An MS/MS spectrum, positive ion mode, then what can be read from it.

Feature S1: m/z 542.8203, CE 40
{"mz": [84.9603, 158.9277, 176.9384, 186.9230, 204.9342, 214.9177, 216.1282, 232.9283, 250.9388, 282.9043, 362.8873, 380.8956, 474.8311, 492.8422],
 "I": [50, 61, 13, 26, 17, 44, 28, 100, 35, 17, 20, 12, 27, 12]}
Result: Likely inorganic or metal-containing ion. Confidence 0.65. It comes off at 708 s.

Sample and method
Organism: Triticum aestivum
Mass spectrometer: Thermo Q Exactive HF-X Orbitrap
Method: positive polarity, C18
Extract: 80% methanol
Material: grain
Strain: Zhoumai 22
This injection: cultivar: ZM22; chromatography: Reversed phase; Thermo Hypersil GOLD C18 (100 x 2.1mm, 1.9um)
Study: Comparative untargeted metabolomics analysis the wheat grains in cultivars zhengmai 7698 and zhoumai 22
